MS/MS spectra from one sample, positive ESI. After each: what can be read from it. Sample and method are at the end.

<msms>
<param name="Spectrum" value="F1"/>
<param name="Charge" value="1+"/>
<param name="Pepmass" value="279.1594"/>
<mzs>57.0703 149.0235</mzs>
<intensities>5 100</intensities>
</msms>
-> C16H23O4+; most likely C16H22O4 as [M+H]+. No structure assigned. (p = 0.77).
Chance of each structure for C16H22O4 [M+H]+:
- Dibutyl phthalate, CCCCOC(=O)c1ccccc1C(=O)OCCCC: 47%
- Octyl hydrogen phthalate, CCCCCCCCOC(=O)c1ccccc1C(=O)O: 9%
- Diisobutyl phthalate, CC(C)COC(=O)c1ccccc1C(=O)OCC(C)C: 7%
- Butyl isobutyl phthalate, CCCCOC(=O)c1ccccc1C(=O)OCC(C)C: 5%
- other: 32%
Annotated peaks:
- 57.0703 = C4H9+
- 149.0235 = C8H5O3+

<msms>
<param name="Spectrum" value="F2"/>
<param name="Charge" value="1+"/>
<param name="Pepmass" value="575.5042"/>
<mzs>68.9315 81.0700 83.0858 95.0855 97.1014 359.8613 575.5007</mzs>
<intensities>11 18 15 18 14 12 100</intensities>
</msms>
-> Tentative composition C37H67O4+.
Annotated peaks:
- 81.0700 = C6H9+
- 83.0858 = C6H11+
- 95.0855 = C7H11+
- 97.1014 = C7H13+
- 575.5007 = precursor

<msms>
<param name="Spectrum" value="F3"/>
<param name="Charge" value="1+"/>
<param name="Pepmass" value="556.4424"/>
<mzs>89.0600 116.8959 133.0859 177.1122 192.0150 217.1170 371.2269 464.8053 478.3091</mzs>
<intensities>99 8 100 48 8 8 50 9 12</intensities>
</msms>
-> [M+NH4]+ of C28H58O9; probably Octaethylene glycol monododecyl ether, CCCCCCCCCCCCOCCOCCOCCOCCOCCOCCOCCOCCO or a near isomer. (p = 0.74).
Chance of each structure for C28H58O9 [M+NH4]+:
- Octaethylene glycol monododecyl ether, CCCCCCCCCCCCOCCOCCOCCOCCOCCOCCOCCOCCO: 74%
- other: 26%
Annotated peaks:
- 89.0600 = C4H9O2+
- 133.0859 = C6H13O3+
- 177.1122 = C8H17O4+
- 371.2269 = C16H35O9+

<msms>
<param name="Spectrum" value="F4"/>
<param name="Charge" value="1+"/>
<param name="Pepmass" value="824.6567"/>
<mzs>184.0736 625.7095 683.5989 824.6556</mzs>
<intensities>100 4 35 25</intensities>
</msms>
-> C48H91NO7P+; most likely C48H90NO7P as [M+H]+. No structure assigned. This scan alone may not settle the call. (p = 0.81).
Annotated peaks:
- 184.0736 = C5H15NO4P+
- 683.5989 = C45H79O4+
- 824.6556 = precursor

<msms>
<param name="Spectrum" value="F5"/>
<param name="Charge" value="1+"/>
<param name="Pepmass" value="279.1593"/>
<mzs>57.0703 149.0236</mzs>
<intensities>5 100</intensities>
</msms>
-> [M+H]+ of C16H22O4; best candidate, uncertain: MEHP, CCCCC(CC)COC(=O)c1ccccc1C(=O)O. (p = 0.65).
Chance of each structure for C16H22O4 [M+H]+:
- MEHP, CCCCC(CC)COC(=O)c1ccccc1C(=O)O: 65%
- Octyl hydrogen phthalate, CCCCCCCCOC(=O)c1ccccc1C(=O)O: 4%
- other: 31%
Annotated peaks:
- 57.0703 = C4H9+
- 149.0236 = C8H5O3+

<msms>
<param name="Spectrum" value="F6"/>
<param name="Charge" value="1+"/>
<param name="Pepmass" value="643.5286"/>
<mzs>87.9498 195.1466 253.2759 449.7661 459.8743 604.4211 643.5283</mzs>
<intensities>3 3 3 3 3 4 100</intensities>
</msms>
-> Composition C39H72NaO5+; not identified further. This ion alone may not settle the call.

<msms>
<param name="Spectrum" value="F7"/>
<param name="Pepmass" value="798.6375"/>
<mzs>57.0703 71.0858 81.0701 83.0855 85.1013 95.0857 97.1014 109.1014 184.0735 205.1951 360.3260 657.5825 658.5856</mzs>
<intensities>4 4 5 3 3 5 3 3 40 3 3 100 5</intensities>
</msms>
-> Tentative composition C46H89NO7P+. (p = 0.70).
Annotated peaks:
- 81.0701 = C6H9+
- 95.0857 = C7H11+
- 184.0735 = C5H15NO4P+
- 657.5825 = C43H77O4+

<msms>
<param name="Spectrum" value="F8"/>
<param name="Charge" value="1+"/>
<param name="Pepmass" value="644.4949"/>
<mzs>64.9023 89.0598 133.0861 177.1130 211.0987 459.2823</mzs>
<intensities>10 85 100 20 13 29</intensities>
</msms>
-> C32H70NO11+; most likely C32H66O11 as [M+NH4]+. No structure assigned. (p = 0.88).
Chance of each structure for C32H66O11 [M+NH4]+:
- CCCCCCCCCCCCOCCOCCOCCOCCOCCOCCOCCOCCOCCOCCO: 37%
- CC(C)CC(C)CC(CC(C)C)OCCOCCOCCOCCOCCOCCOCCOCCOCCOCCO: 6%
- CCCCCCCCCCC(C)OCCOCCOCCOCCOCCOCCOCCOCCOCCOCCO (in silico): 4%
- other: 53%
Annotated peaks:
- 89.0598 = C4H9O2+
- 133.0861 = C6H13O3+
- 177.1130 = C8H17O4+
- 211.0987 = C14H13NO+•
- 459.2823 = C20H43O11+

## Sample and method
Organism: Homo sapiens
MS platform: Thermo Q Exactive Orbitrap
Material: LNCaP AI cells
Method: positive polarity, reversed-phase C18
Extract: butanol-methanol (1:1)
Strain: LNCaP AI
Sample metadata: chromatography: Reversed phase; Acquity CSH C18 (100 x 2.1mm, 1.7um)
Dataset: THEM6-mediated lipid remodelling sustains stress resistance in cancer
